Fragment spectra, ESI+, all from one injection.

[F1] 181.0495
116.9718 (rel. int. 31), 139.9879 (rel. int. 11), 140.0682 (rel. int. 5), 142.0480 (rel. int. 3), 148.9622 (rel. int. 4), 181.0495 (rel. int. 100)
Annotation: Ion formula probably C9H9O4+. Eluted at 12.6 min.

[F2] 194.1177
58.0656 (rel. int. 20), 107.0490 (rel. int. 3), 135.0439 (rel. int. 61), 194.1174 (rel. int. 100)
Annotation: Tentatively (4-carboxyphenyl)methyl-trimethylazanium, C[N+](C)(C)Cc1ccc(C(=O)O)cc1 or a related isomer (C11H16NO2, [M]+). Eluted at 12.7 min.
Peak formulas, by exact mass: 194.1174 C11H16NO2+ (precursor); 135.0439 C8H7O2+ (loss of C3H9N); 107.0490 C7H7O+ (loss of C4H9NO); 58.0656 C3H8N+
Possible structures for C11H16NO2 [M]+ (probability): (4-carboxyphenyl)methyl-trimethylazanium, C[N+](C)(C)Cc1ccc(C(=O)O)cc1 (0.35); (3-carboxyphenyl)methyl-trimethylazanium, C[N+](C)(C)Cc1cccc(C(=O)O)c1 (0.06); something else (0.59)

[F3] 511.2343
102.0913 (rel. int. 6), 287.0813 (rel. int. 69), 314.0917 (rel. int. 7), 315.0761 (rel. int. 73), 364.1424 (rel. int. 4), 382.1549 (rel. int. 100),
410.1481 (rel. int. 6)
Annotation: By mass alone: 102.0913 C5H12NO+. Ranked ion formulas (unconfirmed): C30H31N4O4+ 0.19. Eluted at 12.9 min.

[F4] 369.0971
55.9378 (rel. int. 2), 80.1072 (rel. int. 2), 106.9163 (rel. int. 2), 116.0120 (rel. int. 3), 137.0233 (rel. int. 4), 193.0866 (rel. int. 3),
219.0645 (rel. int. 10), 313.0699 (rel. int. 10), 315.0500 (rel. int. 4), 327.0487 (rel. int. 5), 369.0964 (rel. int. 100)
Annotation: Ion formula probably C20H17O7+. Eluted at 13.2 min.
Peak formulas, by exact mass: 369.0964 C20H17O7+ (precursor); 315.0500 C16H11O7+ (loss of C4H6); 313.0699 C17H13O6+ (loss of C3H4O); 219.0645 C12H11O4+; 137.0233 C7H5O3+
Possible structures for C20H16O7 [M+H]+ (probability): CCC1C=Cc2c(cc(O)c3c(=O)c(O)c(-c4ccc(O)c(O)c4)oc23)O1 (0.22); velloquercetin, C=C(C)C1Cc2c(cc3oc(-c4ccc(O)c(O)c4)c(O)c(=O)c3c2O)O1 (0.07); something else (0.71)

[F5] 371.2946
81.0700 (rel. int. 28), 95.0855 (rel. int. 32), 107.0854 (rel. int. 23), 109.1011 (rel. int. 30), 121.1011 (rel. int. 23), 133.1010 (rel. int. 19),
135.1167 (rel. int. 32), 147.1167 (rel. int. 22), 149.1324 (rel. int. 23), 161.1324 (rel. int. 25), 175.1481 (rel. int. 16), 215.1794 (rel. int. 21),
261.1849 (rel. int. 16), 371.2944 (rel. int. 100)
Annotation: [M+H-2H2O]+ of C25H42O4; probably Methyl Deoxycholate, COC(=O)CCC(C)C1CCC2C3CCC4CC(O)CCC4(C)C3CC(O)C12C or a near isomer. Likely class: Steroids and steroid derivatives. Eluted at 13.3 min.
Peak formulas, by exact mass: 371.2944 C25H39O2+ (precursor); 261.1849 C17H25O2+; 215.1794 C16H23+; 175.1481 C13H19+; 161.1324 C12H17+; 149.1324 C11H17+; 147.1167 C11H15+; 135.1167 C10H15+; 133.1010 C10H13+; 121.1011 C9H13+; 109.1011 C8H13+; 107.0854 C8H11+; 95.0855 C7H11+; 81.0700 C6H9+
Possible structures (probability): Methyl Deoxycholate, COC(=O)CCC(C)C1CCC2C3CCC4CC(O)CCC4(C)C3CC(O)C12C as [M+H-2H2O]+ (0.48); COC(=O)CCC(C)C1CCC2C3C(O)CC4CC(O)CCC4(C)C3CCC12C as [M+H-2H2O]+ (0.06); COC(=O)CCC(C)C1CCC2C3CCC4C=CCCC4(C)C3CC(O)C12C as [M+H-H2O]+ (0.05); COC(=O)CCC(C)C1CCC2C3CCC4CC(O)CCC4(C)C3C(O)CC12C as [M+H-2H2O]+ (0.05); CC(CCC(=O)O)C1(C)CCC2C3C(O)CC4CC(O)CCC4(C)C3CCC21C as [M+H-2H2O]+ (0.03); something else (0.33)

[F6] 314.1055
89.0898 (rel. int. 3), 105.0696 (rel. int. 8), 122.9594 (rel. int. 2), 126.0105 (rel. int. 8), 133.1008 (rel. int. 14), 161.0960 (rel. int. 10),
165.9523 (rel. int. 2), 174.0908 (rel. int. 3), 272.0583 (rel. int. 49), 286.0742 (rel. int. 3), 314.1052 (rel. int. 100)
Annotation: C17H17ClN3O+; most likely C17H16ClN3O as [M+H]+. No structure assigned. Eluted at 13.4 min.
Peak formulas, by exact mass: 314.1052 C17H17ClN3O+ (precursor); 286.0742 C15H13ClN3O+ (loss of C2H4); 272.0583 C14H11ClN3O+ (loss of C3H6); 174.0908 C11H12NO+; 161.0960 C11H13O+; 133.1008 C10H13+; 126.0105 C6H5ClN+; 105.0696 C8H9+
Possible structures for C17H16ClN3O [M+H]+ (probability): C=C(C)Cc1cc(C)cc(-n2nc3ccc(Cl)cc3n2)c1O (0.22); something else (0.78)

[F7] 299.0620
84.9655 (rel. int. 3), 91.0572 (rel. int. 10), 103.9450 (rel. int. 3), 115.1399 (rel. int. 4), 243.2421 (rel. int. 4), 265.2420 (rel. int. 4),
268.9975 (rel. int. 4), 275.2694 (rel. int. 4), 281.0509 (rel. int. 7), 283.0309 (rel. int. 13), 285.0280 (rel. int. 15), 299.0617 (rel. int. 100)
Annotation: Reads as metal adduct ion. Eluted at 13.4 min.

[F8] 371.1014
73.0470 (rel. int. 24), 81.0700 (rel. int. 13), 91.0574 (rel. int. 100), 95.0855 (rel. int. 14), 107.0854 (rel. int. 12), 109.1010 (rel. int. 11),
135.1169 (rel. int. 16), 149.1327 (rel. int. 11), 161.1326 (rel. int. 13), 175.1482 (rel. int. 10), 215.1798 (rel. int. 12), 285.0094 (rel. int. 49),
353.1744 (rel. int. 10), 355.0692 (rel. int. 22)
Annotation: By mass alone: 161.1326 C12H17+, 149.1327 C11H17+, 135.1169 C10H15+, 109.1010 C8H13+, 107.0854 C8H11+, 95.0855 C7H11+, 81.0700 C6H9+. Eluted at 13.4 min.

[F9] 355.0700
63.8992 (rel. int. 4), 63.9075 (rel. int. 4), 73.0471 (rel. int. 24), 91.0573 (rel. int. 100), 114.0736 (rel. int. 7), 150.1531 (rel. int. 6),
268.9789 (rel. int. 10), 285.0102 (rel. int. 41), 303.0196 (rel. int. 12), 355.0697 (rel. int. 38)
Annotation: Reads as siloxane background ion. Eluted at 13.4 min.

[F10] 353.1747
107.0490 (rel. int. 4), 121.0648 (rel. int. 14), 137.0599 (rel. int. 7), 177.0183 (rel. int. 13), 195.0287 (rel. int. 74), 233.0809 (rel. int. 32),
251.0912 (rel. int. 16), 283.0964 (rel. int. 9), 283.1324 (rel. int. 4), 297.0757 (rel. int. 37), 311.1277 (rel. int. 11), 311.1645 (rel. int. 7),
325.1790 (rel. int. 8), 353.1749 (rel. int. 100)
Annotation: Neutral losses: CO to 325.1790, C3H6 to 311.1277. By mass alone: 137.0599 C8H9O2+, 121.0648 C8H9O+, 107.0490 C7H7O+. Eluted at 13.5 min.

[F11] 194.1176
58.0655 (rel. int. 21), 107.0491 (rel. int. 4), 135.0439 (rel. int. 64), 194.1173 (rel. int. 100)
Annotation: Tentatively (4-carboxyphenyl)methyl-trimethylazanium, C[N+](C)(C)Cc1ccc(C(=O)O)cc1 or a related isomer (C11H16NO2, [M]+). Eluted at 13.5 min.
Peak formulas, by exact mass: 194.1173 C11H16NO2+ (precursor); 135.0439 C8H7O2+ (loss of C3H9N); 107.0491 C7H7O+ (loss of C4H9NO); 58.0655 C3H8N+
Possible structures for C11H16NO2 [M]+ (probability): (4-carboxyphenyl)methyl-trimethylazanium, C[N+](C)(C)Cc1ccc(C(=O)O)cc1 (0.35); (3-carboxyphenyl)methyl-trimethylazanium, C[N+](C)(C)Cc1cccc(C(=O)O)c1 (0.06); something else (0.59)

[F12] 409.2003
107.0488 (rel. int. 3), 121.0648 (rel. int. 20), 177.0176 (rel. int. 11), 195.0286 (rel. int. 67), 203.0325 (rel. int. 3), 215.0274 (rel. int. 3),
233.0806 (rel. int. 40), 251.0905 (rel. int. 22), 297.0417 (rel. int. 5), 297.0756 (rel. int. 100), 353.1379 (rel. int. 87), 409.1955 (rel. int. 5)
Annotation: Likely 6,8-Diprenylnaringenin, CC(C)=CCc1c(O)c(CC=C(C)C)c2c(c1O)C(=O)CC(c1ccc(O)cc1)O2 (C25H28O5, [M+H]+). Likely class: Flavonoids. Eluted at 13.5 min.
Peak formulas, by exact mass: 353.1379 C21H21O5+ (loss of C4H8); 297.0756 C17H13O5+; 251.0905 C13H15O5+; 233.0806 C13H13O4+; 195.0286 C9H7O5+; 177.0176 C9H5O4+; 121.0648 C8H9O+
Possible structures for C25H28O5 [M+H]+ (probability): 6,8-Diprenylnaringenin, CC(C)=CCc1c(O)c(CC=C(C)C)c2c(c1O)C(=O)CC(c1ccc(O)cc1)O2 (0.72); CC(C)=CCc1c(O)c(CC=C(C)C)c2c(c1O)C(=O)C(c1ccc(O)cc1)CO2 (0.06); something else (0.22)

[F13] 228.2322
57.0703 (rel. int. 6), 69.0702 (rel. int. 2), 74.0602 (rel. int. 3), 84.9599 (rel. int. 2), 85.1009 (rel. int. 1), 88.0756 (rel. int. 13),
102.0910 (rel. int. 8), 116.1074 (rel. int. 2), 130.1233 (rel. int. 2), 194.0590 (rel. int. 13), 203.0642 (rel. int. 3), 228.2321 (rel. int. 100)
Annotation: The ion is C14H30NO+. Likely class: Fatty Acyls. Eluted at 13.6 min.
Peak formulas, by exact mass: 228.2321 C14H30NO+ (precursor); 130.1233 C7H16NO+ (loss of C7H14); 116.1074 C6H14NO+; 102.0910 C5H12NO+; 88.0756 C4H10NO+; 85.1009 C6H13+; 74.0602 C3H8NO+; 69.0702 C5H9+; 57.0703 C4H9+

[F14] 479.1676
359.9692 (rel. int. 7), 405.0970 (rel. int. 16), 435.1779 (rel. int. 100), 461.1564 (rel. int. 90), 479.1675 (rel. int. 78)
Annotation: [M+Na]+ of C25H28O8; probably Lobaric Acid, CCCCCc1c2c(cc(O)c1C(=O)O)OC(=O)c1c(cc(OC)cc1C(=O)CCCC)O2 or a near isomer. Eluted at 13.7 min.
Peak formulas, by exact mass: 479.1675 C25H28NaO8+ (precursor); 461.1564 C25H26NaO7+ (loss of H2O); 435.1779 C24H28NaO6+ (loss of CO2)
Possible structures for C25H28O8 [M+Na]+ (probability): Lobaric Acid, CCCCCc1c2c(cc(O)c1C(=O)O)OC(=O)c1c(cc(OC)cc1C(=O)CCCC)O2 (0.44); CCCCCc1c2c(cc(O)c1C(=O)O)OC(=O)c1c(CC(=O)CCC)cc(OC)cc1O2 (0.10); something else (0.46)

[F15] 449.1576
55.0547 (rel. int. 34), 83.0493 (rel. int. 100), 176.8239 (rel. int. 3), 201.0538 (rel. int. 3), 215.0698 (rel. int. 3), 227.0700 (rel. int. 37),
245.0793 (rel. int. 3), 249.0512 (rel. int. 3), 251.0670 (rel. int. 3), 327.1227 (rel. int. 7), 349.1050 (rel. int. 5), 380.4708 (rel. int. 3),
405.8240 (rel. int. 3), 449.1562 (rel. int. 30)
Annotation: Tentatively Calipteryxin, CC=C(C)C(=O)OC1C(OC(=O)C=C(C)C)c2c(ccc3ccc(=O)oc23)OC1(C)C or a related isomer (C24H26O7, [M+Na]+). Likely class: Coumarins and derivatives. Eluted at 13.8 min.
Peak formulas, by exact mass: 449.1562 C24H26NaO7+ (precursor); 349.1050 C19H18NaO5+; 327.1227 C19H19O5+; 227.0700 C14H11O3+; 83.0493 C5H7O+; 55.0547 C4H7+
Possible structures for C24H26O7 [M+Na]+ (probability): CC=C(C)C(=O)OC1c2c(ccc3ccc(=O)oc23)OC(C)(C)C1OC(=O)C(C)=CC (0.17); CC(C)=CC(=O)OC1c2c(ccc3ccc(=O)oc23)OC(C)(C)C1OC(=O)C=C(C)C (0.13); Calipteryxin, CC=C(C)C(=O)OC1C(OC(=O)C=C(C)C)c2c(ccc3ccc(=O)oc23)OC1(C)C (0.10); Decursidin, CC(C)=CC(=O)OC1c2cc3ccc(=O)oc3cc2OC(C)(C)C1OC(=O)C=C(C)C (0.04); CCC=CC(=O)OC1c2c(ccc3ccc(=O)oc23)OC(C)(C)C1OC(=O)C=CCC (0.04); something else (0.52)

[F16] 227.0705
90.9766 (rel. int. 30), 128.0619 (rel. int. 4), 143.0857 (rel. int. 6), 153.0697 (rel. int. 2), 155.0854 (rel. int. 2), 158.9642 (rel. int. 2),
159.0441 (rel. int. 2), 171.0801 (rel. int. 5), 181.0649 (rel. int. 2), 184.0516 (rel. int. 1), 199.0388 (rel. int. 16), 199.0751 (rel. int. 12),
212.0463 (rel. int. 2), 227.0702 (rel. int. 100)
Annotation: The ion is C14H11O3+. Eluted at 13.8 min.
Peak formulas, by exact mass: 227.0702 C14H11O3+ (precursor); 199.0751 C13H11O2+ (loss of CO); 199.0388 C12H7O3+ (loss of C2H4); 181.0649 C13H9O+ (loss of CH2O2); 171.0801 C12H11O+ (loss of C2O2); 159.0441 C10H7O2+ (loss of C4H4O); 155.0854 C12H11+ (loss of C2O3); 153.0697 C12H9+ (loss of C2H2O3); 143.0857 C11H11+ (loss of C3O3); 128.0619 C10H8+•
Possible structures (probability): 8-(2-hydroxypropan-2-yl)furo[2,3-h]chromen-2-one, CC(C)(O)c1cc2c(ccc3ccc(=O)oc32)o1 as [M+H-H2O]+ (0.08); 9-prop-2-enylfuro[3,2-g]chromen-7-one, C=CCc1c2occc2cc2ccc(=O)oc12 as [M+H]+ (0.04); Oroselone, C=C(C)c1cc2c(ccc3ccc(=O)oc32)o1 as [M+H]+ (0.03); something else (0.85)

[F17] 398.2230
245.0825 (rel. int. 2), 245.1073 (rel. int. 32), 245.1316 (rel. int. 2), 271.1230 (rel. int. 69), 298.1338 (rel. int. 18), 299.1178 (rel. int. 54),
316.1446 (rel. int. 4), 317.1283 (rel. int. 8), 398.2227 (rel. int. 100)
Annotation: C26H28N3O+; most likely C26H27N3O as [M+H]+. No structure assigned. Eluted at 13.9 min.
Peak formulas, by exact mass: 398.2227 C26H28N3O+ (precursor); 316.1446 C20H18N3O+ (loss of C6H10); 299.1178 C20H15N2O+ (loss of C6H13N); 298.1338 C20H16N3+; 271.1230 C19H15N2+; 245.1073 C17H13N2+
Possible structures for C26H27N3O [M+H]+ (probability): O=C(NC1CCCCC1)c1cc2c([nH]c3ccccc32)c(CCc2ccccc2)n1 (0.16); something else (0.84)

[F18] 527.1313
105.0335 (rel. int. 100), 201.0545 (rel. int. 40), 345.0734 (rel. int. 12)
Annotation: Ranked ion formulas (unconfirmed): C28H24NaO9+ 0.47; C23H28O12P+ 0.42; C25H28KO10+ 0.09. Eluted at 13.9 min.

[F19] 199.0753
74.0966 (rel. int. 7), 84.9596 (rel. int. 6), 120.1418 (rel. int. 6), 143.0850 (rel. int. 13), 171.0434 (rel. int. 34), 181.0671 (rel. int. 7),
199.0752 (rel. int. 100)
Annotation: C13H11O2+; most likely C13H10O2 as [M+H]+. No structure assigned. Eluted at 14.0 min.
Peak formulas, by exact mass: 199.0752 C13H11O2+ (precursor); 171.0434 C11H7O2+ (loss of C2H4); 143.0850 C11H11+ (loss of C2O2)
Possible structures for C13H10O2 [M+H]+ (probability): 3H-benzo[f]chromen-8-ol, Oc1ccc2c3c(ccc2c1)OCC=C3 (0.17); 7,8-dihydrobenzo[h]chromen-2-one, O=c1ccc2ccc3c(c2o1)C=CCC3 (0.11); 3-ethyl-2-hydroxycyclopropa[a]naphthalen-1-one, CCc1c(O)c2c(=O)c2c2ccccc12 (0.06); something else (0.66)

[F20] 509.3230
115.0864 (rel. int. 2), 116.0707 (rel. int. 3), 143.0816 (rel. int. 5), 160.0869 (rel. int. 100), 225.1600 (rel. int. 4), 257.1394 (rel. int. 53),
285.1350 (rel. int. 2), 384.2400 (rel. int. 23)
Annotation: By mass alone: 160.0869 C9H10N3+, 143.0816 C6H11N2O2+. Ranked ion formulas (unconfirmed): C28H41N6O3+ 0.11. Eluted at 14.0 min.

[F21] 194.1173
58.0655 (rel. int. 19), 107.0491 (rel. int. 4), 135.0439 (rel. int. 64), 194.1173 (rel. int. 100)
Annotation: Tentatively (4-carboxyphenyl)methyl-trimethylazanium, C[N+](C)(C)Cc1ccc(C(=O)O)cc1 or a related isomer (C11H16NO2, [M]+). Eluted at 14.3 min.
Peak formulas, by exact mass: 194.1173 C11H16NO2+ (precursor); 135.0439 C8H7O2+ (loss of C3H9N); 107.0491 C7H7O+ (loss of C4H9NO); 58.0655 C3H8N+
Possible structures for C11H16NO2 [M]+ (probability): (4-carboxyphenyl)methyl-trimethylazanium, C[N+](C)(C)Cc1ccc(C(=O)O)cc1 (0.35); (3-carboxyphenyl)methyl-trimethylazanium, C[N+](C)(C)Cc1cccc(C(=O)O)c1 (0.06); something else (0.59)

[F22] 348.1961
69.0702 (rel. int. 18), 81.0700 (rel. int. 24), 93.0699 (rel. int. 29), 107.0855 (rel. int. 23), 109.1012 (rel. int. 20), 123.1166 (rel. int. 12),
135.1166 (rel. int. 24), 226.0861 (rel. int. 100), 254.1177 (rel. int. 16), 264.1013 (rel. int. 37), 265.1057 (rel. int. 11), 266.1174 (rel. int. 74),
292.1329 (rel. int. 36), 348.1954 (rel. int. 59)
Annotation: Tentatively Mahanine, CC(C)=CCCC1(C)C=Cc2c(c(C)cc3c2[nH]c2cc(O)ccc23)O1 or a related isomer (C23H25NO2, [M+H]+). Eluted at 14.8 min.
Peak formulas, by exact mass: 348.1954 C23H26NO2+ (precursor); 292.1329 C19H18NO2+ (loss of C4H8); 266.1174 C17H16NO2+ (loss of C6H10); 264.1013 C17H14NO2+ (loss of C6H12); 254.1177 C16H16NO2+ (loss of C7H10); 226.0861 C14H12NO2+; 135.1166 C10H15+; 123.1166 C9H15+; 109.1012 C8H13+; 107.0855 C8H11+; 93.0699 C7H9+; 81.0700 C6H9+; 69.0702 C5H9+
Possible structures for C23H25NO2 [M+H]+ (probability): Mahanine, CC(C)=CCCC1(C)C=Cc2c(c(C)cc3c2[nH]c2cc(O)ccc23)O1 (0.17); Pyrafoline D, CC(C)=CCCC1(C)C=Cc2c(ccc3c2[nH]c2cc(O)c(C)cc23)O1 (0.06); something else (0.77)

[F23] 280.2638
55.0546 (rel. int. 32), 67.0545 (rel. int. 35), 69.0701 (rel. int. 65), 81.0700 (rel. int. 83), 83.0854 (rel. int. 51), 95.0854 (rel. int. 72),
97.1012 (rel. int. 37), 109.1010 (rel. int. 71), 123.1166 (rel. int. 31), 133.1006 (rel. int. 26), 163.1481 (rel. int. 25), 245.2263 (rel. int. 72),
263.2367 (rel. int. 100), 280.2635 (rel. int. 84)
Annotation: Tentatively the lipid FA 18:2 amide (C18H33NO, [M+H]+). Eluted at 15.2 min.
Peak formulas, by exact mass: 280.2635 C18H34NO+ (precursor); 263.2367 C18H31O+ (loss of NH3); 245.2263 C18H29+ (loss of H2O + NH3); 163.1481 C12H19+; 133.1006 C10H13+; 123.1166 C9H15+; 109.1010 C8H13+; 97.1012 C7H13+; 95.0854 C7H11+; 83.0854 C6H11+; 81.0700 C6H9+; 69.0701 C5H9+; 67.0545 C5H7+; 55.0546 C4H7+

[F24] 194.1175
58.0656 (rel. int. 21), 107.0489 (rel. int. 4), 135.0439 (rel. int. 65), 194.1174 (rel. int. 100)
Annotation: Tentatively (4-carboxyphenyl)methyl-trimethylazanium, C[N+](C)(C)Cc1ccc(C(=O)O)cc1 or a related isomer (C11H16NO2, [M]+). Eluted at 15.3 min.
Peak formulas, by exact mass: 194.1174 C11H16NO2+ (precursor); 135.0439 C8H7O2+ (loss of C3H9N); 107.0489 C7H7O+ (loss of C4H9NO); 58.0656 C3H8N+
Possible structures for C11H16NO2 [M]+ (probability): (4-carboxyphenyl)methyl-trimethylazanium, C[N+](C)(C)Cc1ccc(C(=O)O)cc1 (0.35); (3-carboxyphenyl)methyl-trimethylazanium, C[N+](C)(C)Cc1cccc(C(=O)O)c1 (0.06); something else (0.59)

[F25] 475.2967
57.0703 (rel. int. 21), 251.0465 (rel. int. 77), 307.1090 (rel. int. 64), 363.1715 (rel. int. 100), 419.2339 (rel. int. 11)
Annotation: [M+H]+ of C28H43O4P; best candidate, uncertain: bis(2,4-ditert-butylphenyl) hydrogen phosphate, CC(C)(C)c1ccc(OP(=O)(O)Oc2ccc(C(C)(C)C)cc2C(C)(C)C)c(C(C)(C)C)c1. Likely class: Organic phosphoric acids and derivatives. Eluted at 15.4 min.
Peak formulas, by exact mass: 419.2339 C24H36O4P+ (loss of C4H8); 363.1715 C20H28O4P+; 307.1090 C16H20O4P+; 251.0465 C12H12O4P+; 57.0703 C4H9+
Possible structures for C28H43O4P [M+H]+ (probability): bis(2,4-ditert-butylphenyl) hydrogen phosphate, CC(C)(C)c1ccc(OP(=O)(O)Oc2ccc(C(C)(C)C)cc2C(C)(C)C)c(C(C)(C)C)c1 (0.59); something else (0.41)

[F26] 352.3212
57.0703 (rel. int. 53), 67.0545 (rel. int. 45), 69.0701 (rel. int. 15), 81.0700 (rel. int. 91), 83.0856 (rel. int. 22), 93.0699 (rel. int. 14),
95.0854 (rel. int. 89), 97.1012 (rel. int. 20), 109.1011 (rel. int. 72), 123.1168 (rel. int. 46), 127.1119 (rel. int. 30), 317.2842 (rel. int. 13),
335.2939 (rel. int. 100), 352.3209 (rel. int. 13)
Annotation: Tentatively the lipid FA 22:3 (C22H38O2, [M+NH4]+). Eluted at 15.8 min.
Peak formulas, by exact mass: 352.3209 C22H42NO2+ (precursor); 335.2939 C22H39O2+ (loss of NH3); 317.2842 C22H37O+ (loss of H2O + NH3); 127.1119 C8H15O+; 123.1168 C9H15+; 109.1011 C8H13+; 97.1012 C7H13+; 95.0854 C7H11+; 93.0699 C7H9+; 83.0856 C6H11+; 81.0700 C6H9+; 69.0701 C5H9+; 67.0545 C5H7+; 57.0703 C4H9+

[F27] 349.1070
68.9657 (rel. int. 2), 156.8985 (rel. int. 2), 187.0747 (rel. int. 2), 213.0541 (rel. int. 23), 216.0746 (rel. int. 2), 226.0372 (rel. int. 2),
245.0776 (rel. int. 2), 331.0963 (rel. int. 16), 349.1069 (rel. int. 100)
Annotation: Ion formula probably C21H17O5+. Eluted at 16.0 min.
Peak formulas, by exact mass: 349.1069 C21H17O5+ (precursor); 331.0963 C21H15O4+ (loss of H2O); 213.0541 C13H9O3+; 187.0747 C12H11O2+

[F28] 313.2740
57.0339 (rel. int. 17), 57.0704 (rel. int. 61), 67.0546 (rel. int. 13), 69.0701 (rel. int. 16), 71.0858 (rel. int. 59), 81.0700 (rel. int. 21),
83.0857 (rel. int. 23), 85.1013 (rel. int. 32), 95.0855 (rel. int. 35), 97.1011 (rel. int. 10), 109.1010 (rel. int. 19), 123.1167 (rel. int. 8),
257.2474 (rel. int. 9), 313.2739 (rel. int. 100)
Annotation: Likely the lipid MG 16:0 (C19H38O4, [M+H-H2O]+). Eluted at 16.2 min.
Peak formulas, by exact mass: 313.2739 C19H37O3+ (precursor); 257.2474 C16H33O2+ (loss of C3H4O); 123.1167 C9H15+; 109.1010 C8H13+; 97.1011 C7H13+; 95.0855 C7H11+; 85.1013 C6H13+; 83.0857 C6H11+; 81.0700 C6H9+; 71.0858 C5H11+; 69.0701 C5H9+; 67.0546 C5H7+; 57.0704 C4H9+; 57.0339 C3H5O+

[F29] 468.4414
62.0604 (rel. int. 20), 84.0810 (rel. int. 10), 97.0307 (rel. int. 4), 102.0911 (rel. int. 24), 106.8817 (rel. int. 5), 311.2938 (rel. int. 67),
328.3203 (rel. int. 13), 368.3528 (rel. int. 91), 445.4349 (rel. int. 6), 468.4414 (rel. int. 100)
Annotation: [M+H]+ of C29H57NO3; probably CCCCCCCCCCCCCCCCCC(=O)OCCN1C(C)(C)CC(O)CC1(C)C or a near isomer. Eluted at 16.8 min.
Peak formulas, by exact mass: 468.4414 C29H58NO3+ (precursor); 368.3528 C23H46NO2+; 328.3203 C20H42NO2+; 311.2938 C20H39O2+; 102.0911 C5H12NO+; 84.0810 C5H10N+; 62.0604 C2H8NO+
Possible structures for C29H57NO3 [M+H]+ (probability): CCCCCCCCCCCCCCCCCC(=O)OCCN1C(C)(C)CC(O)CC1(C)C (0.71); something else (0.29)

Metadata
Acquired on: Q Exactive
Preparation in this study: Natural product library mixture, with and without UV exposure, analysed by LC-MS on a Q Exactive.
Material: natural products mixture
Treatment: no UV (control)
Title: NIH Natural products mixture exposed to UV light
Repository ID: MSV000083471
